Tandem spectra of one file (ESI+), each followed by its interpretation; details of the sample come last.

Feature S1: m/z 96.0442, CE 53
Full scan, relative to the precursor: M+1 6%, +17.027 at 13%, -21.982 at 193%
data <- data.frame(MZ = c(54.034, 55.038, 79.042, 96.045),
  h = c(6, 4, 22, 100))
C5H6NO+; most likely C5H5NO as [M+H]+. No structure assigned. Estimated probability 0.83. Observed at 24.7 min.
Possible structures for C5H5NO [M+H]+ (probability): Pyridine-N-oxide, [O-][n+]1ccccc1: 46%; N-cyclopenta-2,4-dien-1-ylidenehydroxylamine, ON=C1C=CC=C1: 21%; something else: 33%
Fragment ions: m/z 96.045 C5H6NO+ precursor; m/z 79.042 C5H5N+•; m/z 54.034 C3H4N+ (loss of C2H2O)

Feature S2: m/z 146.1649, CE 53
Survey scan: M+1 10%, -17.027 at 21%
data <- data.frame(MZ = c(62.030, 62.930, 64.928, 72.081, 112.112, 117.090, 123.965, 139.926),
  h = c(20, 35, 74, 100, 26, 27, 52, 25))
[M+H]+ of C7H19N3, probably spermidine, NCCCCNCCCN. Some main peaks are unassigned, so the spectrum may be mixed. Observed at 24.8 min.

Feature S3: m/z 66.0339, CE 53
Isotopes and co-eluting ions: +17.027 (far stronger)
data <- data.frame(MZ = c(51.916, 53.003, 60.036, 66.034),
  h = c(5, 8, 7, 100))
Best ion formula, uncertain: C4H4N+. Another ion of the same compound would help confirm this. Observed at 26.7 min.

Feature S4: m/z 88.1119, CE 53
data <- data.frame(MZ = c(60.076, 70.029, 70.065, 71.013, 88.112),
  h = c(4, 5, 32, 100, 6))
Best ion formula, uncertain: C5H14N+. Some main peaks are unassigned, so the spectrum may be mixed. The spectrum may be mixed. Observed at 27.7 min.

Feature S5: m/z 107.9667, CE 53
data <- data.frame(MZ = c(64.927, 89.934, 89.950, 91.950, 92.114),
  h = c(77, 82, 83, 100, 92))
Reads as inorganic or metal-containing ion. Estimated probability 0.65. The spectrum may be mixed. Observed at 27.8 min.

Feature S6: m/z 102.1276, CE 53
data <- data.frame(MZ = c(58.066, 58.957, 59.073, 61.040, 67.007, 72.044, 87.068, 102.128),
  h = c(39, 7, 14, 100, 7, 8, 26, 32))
C6H16N+; most likely C6H15N as [M+H]+. No structure assigned. The spectrum may be mixed. Observed at 31.5 min.

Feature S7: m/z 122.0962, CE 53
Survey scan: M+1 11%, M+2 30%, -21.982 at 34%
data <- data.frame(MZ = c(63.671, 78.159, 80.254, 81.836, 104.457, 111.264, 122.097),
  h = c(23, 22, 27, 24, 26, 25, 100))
Best ion formula, uncertain: C8H12N+. A better scan would help confirm this. Some main peaks are unassigned, so the spectrum may be mixed. Observed at 33.0 min.

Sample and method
Species: Rattus norvegicus
MS platform: Thermo Q Exactive Orbitrap
Treatment: fluoxetine
Health: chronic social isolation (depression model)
Dose: 15 mg/kg/day
Material: serum
Time: 3 weeks treatment
Run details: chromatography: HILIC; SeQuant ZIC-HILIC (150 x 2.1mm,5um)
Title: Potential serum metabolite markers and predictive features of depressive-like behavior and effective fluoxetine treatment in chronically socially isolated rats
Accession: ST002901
